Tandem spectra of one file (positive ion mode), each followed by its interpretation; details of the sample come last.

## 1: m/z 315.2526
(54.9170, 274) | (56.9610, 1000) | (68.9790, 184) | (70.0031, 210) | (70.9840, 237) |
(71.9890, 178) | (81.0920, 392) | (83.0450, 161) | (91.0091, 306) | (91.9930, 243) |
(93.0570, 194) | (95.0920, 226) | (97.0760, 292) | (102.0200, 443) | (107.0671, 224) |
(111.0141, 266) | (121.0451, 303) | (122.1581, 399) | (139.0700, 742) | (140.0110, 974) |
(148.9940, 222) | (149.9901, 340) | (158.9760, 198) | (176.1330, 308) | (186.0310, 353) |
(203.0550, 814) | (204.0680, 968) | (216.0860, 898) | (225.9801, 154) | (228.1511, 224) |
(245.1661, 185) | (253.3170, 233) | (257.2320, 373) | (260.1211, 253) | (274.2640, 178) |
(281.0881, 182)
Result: Ion formula probably C18H35O4+. This scan alone may not settle the call. Much of the strong signal is not assigned to this ion. Elutes at 39.4 min.

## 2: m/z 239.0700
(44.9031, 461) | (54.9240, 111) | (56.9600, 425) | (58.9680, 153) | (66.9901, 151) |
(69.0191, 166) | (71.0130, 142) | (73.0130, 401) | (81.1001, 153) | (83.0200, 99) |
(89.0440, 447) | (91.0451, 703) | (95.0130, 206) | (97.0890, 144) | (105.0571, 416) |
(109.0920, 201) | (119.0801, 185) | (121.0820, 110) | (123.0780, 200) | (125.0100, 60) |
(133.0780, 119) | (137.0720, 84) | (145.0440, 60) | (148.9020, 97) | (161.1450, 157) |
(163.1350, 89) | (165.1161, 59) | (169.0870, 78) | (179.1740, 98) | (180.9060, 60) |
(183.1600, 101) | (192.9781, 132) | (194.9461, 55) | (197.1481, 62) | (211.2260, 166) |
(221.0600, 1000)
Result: Ion formula probably C15H11O3+. Much of the strong signal is not assigned to this ion. Elutes at 39.3 min.

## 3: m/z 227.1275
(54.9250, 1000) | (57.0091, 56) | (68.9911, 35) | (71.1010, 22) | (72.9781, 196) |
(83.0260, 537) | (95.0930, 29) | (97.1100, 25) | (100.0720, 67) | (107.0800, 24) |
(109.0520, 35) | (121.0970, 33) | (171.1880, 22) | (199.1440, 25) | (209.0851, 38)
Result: Ion formula probably C12H19O4+. This scan alone may not settle the call. Much of the strong signal is not assigned to this ion. Elutes at 39.4 min.

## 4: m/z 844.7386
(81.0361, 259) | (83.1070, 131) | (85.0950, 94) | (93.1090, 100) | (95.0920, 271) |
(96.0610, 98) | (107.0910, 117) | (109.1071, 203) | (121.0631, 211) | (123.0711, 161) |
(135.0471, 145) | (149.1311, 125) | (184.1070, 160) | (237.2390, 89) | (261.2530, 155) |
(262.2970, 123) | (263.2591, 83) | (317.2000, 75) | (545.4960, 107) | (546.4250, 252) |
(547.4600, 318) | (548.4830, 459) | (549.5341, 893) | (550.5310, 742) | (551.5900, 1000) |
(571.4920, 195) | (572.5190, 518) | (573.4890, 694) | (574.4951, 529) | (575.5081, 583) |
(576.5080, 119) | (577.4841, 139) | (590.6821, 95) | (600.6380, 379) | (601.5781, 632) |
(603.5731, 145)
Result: Composition C53H98NO6+; not identified further. Elutes at 39.3 min.

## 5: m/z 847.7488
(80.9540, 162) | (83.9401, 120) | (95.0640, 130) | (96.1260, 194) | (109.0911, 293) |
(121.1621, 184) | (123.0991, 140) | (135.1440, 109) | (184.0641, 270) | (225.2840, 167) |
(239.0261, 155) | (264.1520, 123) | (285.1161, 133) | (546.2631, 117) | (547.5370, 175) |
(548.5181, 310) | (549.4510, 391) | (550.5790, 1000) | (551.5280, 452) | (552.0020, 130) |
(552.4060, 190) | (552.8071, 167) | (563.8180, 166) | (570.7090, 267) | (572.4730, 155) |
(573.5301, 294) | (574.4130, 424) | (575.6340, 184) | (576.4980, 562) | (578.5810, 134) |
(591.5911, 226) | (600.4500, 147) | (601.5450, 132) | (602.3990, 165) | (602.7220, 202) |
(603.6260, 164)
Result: Ion formula probably C52H99N2O6+. This ion alone may not settle the call. Elutes at 39.4 min.

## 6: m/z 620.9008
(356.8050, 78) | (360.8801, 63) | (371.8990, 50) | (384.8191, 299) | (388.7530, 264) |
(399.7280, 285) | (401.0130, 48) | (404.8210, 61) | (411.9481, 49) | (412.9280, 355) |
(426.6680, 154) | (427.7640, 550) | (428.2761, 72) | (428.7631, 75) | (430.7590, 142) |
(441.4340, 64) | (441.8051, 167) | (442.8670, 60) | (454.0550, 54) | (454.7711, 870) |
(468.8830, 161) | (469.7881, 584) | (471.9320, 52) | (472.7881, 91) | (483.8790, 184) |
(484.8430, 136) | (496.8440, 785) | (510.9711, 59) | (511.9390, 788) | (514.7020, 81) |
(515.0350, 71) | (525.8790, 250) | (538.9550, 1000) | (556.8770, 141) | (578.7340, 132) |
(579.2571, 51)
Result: Reads as inorganic or metal-containing ion. Elutes at 39.4 min.

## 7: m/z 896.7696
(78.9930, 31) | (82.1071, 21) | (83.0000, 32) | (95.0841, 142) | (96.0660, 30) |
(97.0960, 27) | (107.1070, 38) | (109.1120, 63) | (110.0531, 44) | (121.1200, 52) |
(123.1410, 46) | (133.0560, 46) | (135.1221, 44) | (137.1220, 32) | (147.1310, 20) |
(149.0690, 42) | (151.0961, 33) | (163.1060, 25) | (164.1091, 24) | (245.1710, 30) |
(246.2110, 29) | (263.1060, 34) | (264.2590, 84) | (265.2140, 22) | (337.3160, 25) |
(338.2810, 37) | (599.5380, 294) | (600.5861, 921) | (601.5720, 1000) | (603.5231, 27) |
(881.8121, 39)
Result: Composition C57H102NO6+; not identified further. Elutes at 39.3 min.

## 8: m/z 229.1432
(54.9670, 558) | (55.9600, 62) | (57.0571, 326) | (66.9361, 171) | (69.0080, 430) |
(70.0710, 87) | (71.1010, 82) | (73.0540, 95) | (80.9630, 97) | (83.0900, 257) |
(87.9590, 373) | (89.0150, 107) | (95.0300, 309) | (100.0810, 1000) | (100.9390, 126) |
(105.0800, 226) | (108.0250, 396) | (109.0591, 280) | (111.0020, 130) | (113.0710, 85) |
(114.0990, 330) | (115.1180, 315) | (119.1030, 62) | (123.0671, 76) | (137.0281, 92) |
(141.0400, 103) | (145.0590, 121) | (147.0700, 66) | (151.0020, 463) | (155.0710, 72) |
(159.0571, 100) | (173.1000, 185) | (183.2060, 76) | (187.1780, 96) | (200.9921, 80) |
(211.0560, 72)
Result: No formula scored well. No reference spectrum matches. Elutes at 39.4 min.

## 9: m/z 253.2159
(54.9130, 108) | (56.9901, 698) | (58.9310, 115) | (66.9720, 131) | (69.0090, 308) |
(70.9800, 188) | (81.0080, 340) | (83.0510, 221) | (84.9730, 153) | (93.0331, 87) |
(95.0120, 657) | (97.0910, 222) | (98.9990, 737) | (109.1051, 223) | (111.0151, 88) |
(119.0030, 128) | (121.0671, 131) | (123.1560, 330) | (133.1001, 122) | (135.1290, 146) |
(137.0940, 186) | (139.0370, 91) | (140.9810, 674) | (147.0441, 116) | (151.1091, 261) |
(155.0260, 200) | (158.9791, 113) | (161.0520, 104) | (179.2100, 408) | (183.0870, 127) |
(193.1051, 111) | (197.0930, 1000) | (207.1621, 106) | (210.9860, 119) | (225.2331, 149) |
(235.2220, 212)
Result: No formula scored well. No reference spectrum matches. Elutes at 39.4 min.

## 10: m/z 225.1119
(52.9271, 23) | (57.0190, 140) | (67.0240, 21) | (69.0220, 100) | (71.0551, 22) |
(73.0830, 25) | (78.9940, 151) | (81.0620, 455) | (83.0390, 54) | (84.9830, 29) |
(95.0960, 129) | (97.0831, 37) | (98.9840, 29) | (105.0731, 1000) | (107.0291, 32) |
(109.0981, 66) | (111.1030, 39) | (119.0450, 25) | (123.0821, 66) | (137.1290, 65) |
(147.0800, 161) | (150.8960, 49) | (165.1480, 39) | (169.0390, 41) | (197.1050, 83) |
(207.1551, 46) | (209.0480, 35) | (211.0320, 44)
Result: Composition C12H17O4+; not identified further. This scan alone may not settle the call. Elutes at 39.4 min.

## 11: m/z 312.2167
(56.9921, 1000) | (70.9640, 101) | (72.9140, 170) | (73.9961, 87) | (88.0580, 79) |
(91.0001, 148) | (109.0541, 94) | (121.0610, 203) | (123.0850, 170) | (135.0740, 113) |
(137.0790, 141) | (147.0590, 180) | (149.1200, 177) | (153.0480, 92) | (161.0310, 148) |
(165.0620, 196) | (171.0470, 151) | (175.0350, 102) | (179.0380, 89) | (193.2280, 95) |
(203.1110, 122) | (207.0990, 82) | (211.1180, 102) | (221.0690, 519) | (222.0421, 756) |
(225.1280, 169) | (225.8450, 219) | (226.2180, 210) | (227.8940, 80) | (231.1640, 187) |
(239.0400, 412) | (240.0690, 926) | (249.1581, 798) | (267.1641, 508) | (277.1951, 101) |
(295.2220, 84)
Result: Ion formula probably C17H30NO4+. Much of the strong signal is not assigned to this ion. Elutes at 39.3 min.

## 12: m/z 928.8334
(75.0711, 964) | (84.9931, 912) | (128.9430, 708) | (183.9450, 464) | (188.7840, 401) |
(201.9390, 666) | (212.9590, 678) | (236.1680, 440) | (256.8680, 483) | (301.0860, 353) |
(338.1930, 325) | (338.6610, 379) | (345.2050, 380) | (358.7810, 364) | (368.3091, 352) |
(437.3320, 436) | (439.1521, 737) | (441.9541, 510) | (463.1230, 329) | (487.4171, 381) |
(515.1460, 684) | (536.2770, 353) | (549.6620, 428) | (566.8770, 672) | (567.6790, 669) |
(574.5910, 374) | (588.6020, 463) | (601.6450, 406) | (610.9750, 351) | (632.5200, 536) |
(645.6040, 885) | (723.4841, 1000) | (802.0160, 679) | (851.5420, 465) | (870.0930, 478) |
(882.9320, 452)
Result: Ion formula probably C59H110NO6+. Elutes at 39.4 min.

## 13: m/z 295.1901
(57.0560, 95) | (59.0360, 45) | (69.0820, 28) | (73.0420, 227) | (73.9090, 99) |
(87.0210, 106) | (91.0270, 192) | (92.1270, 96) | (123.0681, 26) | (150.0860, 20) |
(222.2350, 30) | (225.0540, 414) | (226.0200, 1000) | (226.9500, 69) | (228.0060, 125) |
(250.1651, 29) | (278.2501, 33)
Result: Reads as siloxane background ion. This scan alone may not settle the call. Elutes at 39.3 min.

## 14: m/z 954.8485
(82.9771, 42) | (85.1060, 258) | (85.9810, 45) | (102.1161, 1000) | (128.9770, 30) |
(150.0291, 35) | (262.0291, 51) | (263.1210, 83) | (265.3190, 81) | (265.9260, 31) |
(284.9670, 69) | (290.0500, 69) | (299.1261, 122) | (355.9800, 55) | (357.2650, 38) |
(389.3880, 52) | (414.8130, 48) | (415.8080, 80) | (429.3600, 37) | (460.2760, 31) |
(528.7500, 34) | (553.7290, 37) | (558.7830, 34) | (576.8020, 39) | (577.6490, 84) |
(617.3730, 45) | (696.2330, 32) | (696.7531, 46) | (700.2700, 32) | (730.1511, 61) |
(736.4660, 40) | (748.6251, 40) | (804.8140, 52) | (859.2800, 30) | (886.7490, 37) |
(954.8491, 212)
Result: Ion formula probably C61H112NO6+. Much of the strong signal is not assigned to this ion. Elutes at 39.3 min.

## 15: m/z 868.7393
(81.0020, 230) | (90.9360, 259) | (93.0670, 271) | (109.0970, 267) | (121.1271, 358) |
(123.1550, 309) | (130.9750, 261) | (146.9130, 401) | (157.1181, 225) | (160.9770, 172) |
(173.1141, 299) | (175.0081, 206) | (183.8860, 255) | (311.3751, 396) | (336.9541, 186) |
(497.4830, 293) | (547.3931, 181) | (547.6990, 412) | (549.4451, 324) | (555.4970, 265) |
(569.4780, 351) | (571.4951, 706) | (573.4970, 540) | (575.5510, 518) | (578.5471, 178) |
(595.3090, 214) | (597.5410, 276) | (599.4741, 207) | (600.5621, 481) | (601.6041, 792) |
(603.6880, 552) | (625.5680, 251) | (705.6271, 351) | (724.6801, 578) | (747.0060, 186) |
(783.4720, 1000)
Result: Ion formula probably C55H98NO6+. Much of the strong signal is not assigned to this ion. Elutes at 39.3 min.

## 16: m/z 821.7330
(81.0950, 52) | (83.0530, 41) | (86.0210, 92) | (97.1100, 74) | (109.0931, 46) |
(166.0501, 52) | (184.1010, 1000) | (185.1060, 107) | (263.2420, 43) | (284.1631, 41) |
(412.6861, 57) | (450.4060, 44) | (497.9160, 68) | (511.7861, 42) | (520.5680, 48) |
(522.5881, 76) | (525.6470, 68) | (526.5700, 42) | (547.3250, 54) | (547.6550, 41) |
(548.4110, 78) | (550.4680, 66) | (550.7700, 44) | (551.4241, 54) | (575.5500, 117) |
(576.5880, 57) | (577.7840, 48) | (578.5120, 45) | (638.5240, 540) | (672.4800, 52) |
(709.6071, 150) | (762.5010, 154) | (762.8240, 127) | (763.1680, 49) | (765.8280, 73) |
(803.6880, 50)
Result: Ion formula probably C50H97N2O6+. This ion alone may not settle the call. Elutes at 39.4 min.

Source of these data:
Species: Homo sapiens
Instrument: Orbitrap Eclipse
Material: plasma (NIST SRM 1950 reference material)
Method: MS/MS in quadrupole linear ion trap
Study: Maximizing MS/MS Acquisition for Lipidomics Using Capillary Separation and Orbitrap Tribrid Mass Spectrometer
